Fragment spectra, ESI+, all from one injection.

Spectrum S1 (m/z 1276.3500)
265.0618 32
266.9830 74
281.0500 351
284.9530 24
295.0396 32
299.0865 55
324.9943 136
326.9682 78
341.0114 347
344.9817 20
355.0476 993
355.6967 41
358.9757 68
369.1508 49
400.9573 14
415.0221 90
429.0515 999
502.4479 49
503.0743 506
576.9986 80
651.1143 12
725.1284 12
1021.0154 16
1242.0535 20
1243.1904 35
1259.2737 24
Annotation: Likely siloxane background ion. This scan alone may not settle the call. Estimated probability 0.93. Observed at 1562 s.

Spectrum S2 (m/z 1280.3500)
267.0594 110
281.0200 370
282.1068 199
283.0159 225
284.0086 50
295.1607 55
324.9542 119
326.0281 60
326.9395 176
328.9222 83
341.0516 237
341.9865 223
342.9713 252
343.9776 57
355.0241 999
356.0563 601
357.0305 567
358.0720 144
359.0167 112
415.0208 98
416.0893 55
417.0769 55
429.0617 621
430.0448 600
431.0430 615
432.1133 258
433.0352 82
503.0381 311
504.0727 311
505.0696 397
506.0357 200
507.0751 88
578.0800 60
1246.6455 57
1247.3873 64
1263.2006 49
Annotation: Likely siloxane background ion. This scan alone may not settle the call. Estimated probability 0.93. Observed at 1562 s.

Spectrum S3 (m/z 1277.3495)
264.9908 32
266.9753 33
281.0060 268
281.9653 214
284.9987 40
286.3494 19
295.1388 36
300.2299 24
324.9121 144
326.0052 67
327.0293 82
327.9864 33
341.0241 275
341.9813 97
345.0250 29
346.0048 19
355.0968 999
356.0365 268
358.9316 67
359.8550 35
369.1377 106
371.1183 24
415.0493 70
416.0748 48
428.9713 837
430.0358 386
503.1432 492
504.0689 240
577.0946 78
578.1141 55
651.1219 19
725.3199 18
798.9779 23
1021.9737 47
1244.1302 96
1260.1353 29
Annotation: Likely siloxane background ion. This scan alone may not settle the call. Estimated probability 0.93. Observed at 1570 s.

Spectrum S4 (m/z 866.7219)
285.1557 18
293.1855 33
311.1937 65
313.2395 12
317.2675 14
339.3286 12
519.4355 43
521.4192 999 C32H57O5+
545.4054 68
547.5115 112 C39H65N+•
549.4500 10
567.4014 26
569.4035 26
571.3988 39
573.5307 23
575.4650 12
593.3950 69
595.4166 68
597.4283 16
599.4559 44
601.4218 19
621.4429 84
623.4517 51
625.4847 17
649.4561 31
831.6613 31
849.6202 376
Annotation: Tentative composition C55H96NO6+. Observed at 1572 s.

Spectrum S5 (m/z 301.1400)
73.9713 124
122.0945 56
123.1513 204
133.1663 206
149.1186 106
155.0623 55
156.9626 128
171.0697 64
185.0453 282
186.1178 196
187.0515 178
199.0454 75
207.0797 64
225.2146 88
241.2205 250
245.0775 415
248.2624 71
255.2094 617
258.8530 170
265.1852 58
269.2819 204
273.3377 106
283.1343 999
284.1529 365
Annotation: Tentative composition C16H22NaO4+. This scan alone may not settle the call. Observed at 1573 s.

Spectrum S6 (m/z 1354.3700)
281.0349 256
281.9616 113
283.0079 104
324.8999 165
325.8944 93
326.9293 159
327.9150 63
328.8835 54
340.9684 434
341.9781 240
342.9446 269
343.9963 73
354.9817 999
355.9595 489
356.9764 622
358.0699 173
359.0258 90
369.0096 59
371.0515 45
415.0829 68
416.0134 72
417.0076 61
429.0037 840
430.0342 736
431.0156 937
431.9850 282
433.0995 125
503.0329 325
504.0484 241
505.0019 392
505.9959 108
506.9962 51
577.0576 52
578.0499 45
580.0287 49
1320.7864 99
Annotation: Likely siloxane background ion. This scan alone may not settle the call. Estimated probability 0.93. Observed at 1579 s.

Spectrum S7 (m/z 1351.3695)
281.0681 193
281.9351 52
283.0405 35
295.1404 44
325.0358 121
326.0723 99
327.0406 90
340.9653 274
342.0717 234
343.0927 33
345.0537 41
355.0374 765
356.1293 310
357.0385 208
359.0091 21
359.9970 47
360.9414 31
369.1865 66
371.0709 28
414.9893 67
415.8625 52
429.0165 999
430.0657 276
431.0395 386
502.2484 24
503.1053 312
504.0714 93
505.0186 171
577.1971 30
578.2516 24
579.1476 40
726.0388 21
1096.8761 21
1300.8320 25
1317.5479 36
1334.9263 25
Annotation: Likely siloxane background ion. This scan alone may not settle the call. Estimated probability 0.93. Observed at 1587 s.

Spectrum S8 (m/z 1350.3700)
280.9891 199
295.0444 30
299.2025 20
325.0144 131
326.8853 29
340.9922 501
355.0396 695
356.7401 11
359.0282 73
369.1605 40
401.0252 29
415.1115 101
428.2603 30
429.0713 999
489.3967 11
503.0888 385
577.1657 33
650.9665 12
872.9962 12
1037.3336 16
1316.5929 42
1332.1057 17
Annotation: Likely siloxane background ion. This scan alone may not settle the call. Estimated probability 0.93. Observed at 1587 s.

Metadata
Organism: Homo sapiens
MS platform: LTQ Velos ETD
Method: LC-MS/MS lipidomics, positive mode
Clinical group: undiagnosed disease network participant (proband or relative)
Material: blood plasma
Dataset: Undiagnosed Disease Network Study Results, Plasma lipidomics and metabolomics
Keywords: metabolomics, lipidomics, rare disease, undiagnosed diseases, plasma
